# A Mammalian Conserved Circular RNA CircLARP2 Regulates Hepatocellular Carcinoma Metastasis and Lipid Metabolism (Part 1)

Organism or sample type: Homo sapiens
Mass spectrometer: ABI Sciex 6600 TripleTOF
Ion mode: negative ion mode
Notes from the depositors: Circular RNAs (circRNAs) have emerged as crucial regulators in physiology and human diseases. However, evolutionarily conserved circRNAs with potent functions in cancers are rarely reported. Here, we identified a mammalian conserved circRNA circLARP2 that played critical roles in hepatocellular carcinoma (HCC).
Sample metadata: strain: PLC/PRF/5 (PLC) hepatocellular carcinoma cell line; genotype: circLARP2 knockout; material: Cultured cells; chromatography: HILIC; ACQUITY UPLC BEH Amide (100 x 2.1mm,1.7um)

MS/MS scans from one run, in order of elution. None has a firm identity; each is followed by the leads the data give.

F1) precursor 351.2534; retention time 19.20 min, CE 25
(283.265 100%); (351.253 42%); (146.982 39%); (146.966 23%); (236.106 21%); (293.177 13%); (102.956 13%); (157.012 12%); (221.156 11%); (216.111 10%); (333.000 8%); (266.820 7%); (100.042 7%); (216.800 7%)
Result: Best ion formula, uncertain: C19H36NaO4-. This ion alone may not settle the call. The spectrum may be mixed.

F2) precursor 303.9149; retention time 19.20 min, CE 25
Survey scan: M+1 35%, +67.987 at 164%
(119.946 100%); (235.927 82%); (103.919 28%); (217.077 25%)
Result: Likely inorganic or metal-containing ion. (p = 0.80)

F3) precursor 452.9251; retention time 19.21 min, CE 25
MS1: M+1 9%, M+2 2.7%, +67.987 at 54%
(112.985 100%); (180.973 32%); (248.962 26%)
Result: Likely inorganic or metal-containing ion. (p = 0.80)

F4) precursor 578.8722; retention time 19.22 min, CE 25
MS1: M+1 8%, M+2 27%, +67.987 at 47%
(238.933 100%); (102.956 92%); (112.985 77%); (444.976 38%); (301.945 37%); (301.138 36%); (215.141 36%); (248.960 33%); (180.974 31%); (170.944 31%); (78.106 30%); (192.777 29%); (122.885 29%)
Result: Likely inorganic or metal-containing ion. (p = 0.80)

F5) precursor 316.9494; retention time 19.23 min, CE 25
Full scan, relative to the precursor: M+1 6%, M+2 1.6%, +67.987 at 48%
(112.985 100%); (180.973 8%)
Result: Likely salt cluster ion: C5HO6F6Na2-. (p = 0.95)

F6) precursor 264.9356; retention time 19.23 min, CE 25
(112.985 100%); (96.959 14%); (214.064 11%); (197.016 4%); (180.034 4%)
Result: Likely inorganic or metal-containing ion. This scan alone may not settle the call. (p = 0.78) The spectrum may be mixed.

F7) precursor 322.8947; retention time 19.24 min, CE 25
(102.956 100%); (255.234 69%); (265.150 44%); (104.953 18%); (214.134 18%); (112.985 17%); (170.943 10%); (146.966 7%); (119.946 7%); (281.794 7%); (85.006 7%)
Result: Likely inorganic or metal-containing ion. (p = 0.80) The spectrum may be mixed.

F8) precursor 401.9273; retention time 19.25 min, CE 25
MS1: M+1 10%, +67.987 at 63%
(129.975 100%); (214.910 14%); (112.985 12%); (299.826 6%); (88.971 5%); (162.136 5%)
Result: Likely inorganic or metal-containing ion. (p = 0.65)
